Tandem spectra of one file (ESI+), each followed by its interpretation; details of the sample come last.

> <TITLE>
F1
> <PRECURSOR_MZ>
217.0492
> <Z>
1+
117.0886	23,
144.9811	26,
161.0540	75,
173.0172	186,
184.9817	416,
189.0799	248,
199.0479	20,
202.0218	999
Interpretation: Ion C12H9O4+, likely [M+H]+ of C12H8O4; structure open. Much of the strong signal is not assigned to this ion. Observed at 4106 s. Energy setting: 35.

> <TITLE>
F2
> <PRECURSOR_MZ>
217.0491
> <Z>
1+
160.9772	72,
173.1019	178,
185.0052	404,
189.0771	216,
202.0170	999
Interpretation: Best ion formula, uncertain: C12H9O4+. A better scan would help confirm this. Much of the strong signal is not assigned to this ion. Observed at 4061 s. Energy setting: 35.

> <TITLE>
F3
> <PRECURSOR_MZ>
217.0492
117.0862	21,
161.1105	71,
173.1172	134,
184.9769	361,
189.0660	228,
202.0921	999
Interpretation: Best ion formula, uncertain: C12H9O4+. A better scan would help confirm this. Much of the strong signal is not assigned to this ion. Observed at 4104 s. Energy setting: 35.

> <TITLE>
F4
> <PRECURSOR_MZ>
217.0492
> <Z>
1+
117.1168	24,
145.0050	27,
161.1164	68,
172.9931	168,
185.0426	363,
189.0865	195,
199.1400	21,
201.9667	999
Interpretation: Best ion formula, uncertain: C12H9O4+. A better scan would help confirm this. Much of the strong signal is not assigned to this ion. Observed at 4099 s. Energy setting: 35.

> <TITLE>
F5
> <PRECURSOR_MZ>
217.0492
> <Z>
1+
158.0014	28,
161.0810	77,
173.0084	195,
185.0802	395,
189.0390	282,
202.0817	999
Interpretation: Formula: undetermined. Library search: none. Observed at 4084 s. Energy setting: 35.

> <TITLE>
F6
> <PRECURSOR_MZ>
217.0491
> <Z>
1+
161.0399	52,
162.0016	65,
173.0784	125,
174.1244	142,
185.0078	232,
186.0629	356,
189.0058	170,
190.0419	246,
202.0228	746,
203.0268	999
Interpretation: Best ion formula, uncertain: C12H9O4+. A better scan would help confirm this. Much of the strong signal is not assigned to this ion. Observed at 4062 s. Energy setting: 35.

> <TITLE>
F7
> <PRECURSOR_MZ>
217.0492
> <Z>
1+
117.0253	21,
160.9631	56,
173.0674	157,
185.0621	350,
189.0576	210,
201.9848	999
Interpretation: Best ion formula, uncertain: C12H9O4+. A better scan would help confirm this. Much of the strong signal is not assigned to this ion. Observed at 4059 s. Energy setting: 35.

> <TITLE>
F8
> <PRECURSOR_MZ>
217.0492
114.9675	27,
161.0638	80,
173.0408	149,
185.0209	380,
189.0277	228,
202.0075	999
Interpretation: Best ion formula, uncertain: C12H9O4+. Much of the strong signal is not assigned to this ion. Observed at 4096 s. Energy setting: 35.

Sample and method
Listed for the study as a whole: Petroselinum crispum, blank sample
Instrument: LTQ-FT (Thermo Fisher Scientific)
This injection: treatment: cultivation shelf grown; tissue: shoot; organism: Petroselinum crispum; cultivar: Paramount
Data set: LC-MS analysis of parsley
Repository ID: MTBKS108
